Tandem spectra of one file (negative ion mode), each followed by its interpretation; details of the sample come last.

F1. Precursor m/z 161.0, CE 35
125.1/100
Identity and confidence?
Composition C6H3Cl2O-; not identified further. May be an in-source fragment. tR 30.6 min.

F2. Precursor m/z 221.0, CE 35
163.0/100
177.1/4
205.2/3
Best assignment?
Composition C8H5Cl2O3-; not identified further. The selected precursor is its M+2 isotope peak. tR 30.6 min.

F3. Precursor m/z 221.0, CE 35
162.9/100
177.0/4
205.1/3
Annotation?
[M-H]- of C8H6Cl2O3; best candidate, uncertain: 2,4-Dichlorophenoxyacetic acid, O=C(O)COc1ccc(Cl)cc1Cl. The selected precursor is its M+2 isotope peak. tR 30.7 min.

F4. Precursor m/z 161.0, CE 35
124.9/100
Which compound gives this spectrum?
Tentative composition C6H3Cl2O-. May be an in-source fragment. tR 30.5 min.

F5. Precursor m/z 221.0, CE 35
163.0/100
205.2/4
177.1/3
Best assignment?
Composition C8H5Cl2O3-; not identified further. The selected precursor is its M+2 isotope peak. tR 30.6 min.

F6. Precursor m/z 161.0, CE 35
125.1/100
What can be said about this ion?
Composition C6H3Cl2O-; not identified further. May be an in-source fragment. tR 30.6 min.

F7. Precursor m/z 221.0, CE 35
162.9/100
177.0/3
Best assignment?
Composition C8H5Cl2O3-; not identified further. The selected precursor is its M+2 isotope peak. tR 30.5 min.

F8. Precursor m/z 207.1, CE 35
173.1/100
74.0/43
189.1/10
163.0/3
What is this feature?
Tentative composition C10H11N2OS-. May be an in-source fragment. tR 30.7 min.

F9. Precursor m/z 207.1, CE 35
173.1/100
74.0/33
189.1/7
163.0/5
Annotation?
Tentative composition C10H11N2OS-. May be an in-source fragment. tR 30.5 min.

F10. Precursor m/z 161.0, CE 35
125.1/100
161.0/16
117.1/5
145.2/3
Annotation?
Tentative composition C6H3Cl2O-. May be an in-source fragment. tR 30.5 min.

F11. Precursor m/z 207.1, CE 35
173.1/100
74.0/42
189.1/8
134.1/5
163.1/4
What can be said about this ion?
Tentative composition C10H11N2OS-. May be an in-source fragment. tR 30.5 min.

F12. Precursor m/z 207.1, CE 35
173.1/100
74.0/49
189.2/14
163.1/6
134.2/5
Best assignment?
Tentative composition C10H11N2OS-. May be an in-source fragment. tR 30.6 min.

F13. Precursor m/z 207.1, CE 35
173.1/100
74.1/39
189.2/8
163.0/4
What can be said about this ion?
Tentative composition C10H11N2OS-. May be an in-source fragment. tR 30.5 min.

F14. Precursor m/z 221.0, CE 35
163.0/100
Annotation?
Composition C8H5Cl2O3-; not identified further. The selected precursor is its M+2 isotope peak. tR 30.7 min.

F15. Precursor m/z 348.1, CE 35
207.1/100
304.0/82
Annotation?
Tentatively Ampicillin, CC1(C)SC2C(NC(=O)C(N)c3ccccc3)C(=O)N2C1C(=O)O or a related isomer (C16H19N3O4S, [M-H]-). A better scan would help confirm this. tR 30.6 min.
Ranked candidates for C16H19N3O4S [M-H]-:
0.68 Ampicillin, CC1(C)SC2C(NC(=O)C(N)c3ccccc3)C(=O)N2C1C(=O)O
0.03 Penicillin T, CC1(C)SC2C(NC(=O)Cc3ccc(N)cc3)C(=O)N2C1C(=O)O
0.29 something else

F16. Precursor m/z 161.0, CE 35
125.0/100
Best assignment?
Tentative composition C6H3Cl2O-. May be an in-source fragment. tR 30.7 min.

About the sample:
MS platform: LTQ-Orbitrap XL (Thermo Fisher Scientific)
Sample metadata: a blank or control run
Title: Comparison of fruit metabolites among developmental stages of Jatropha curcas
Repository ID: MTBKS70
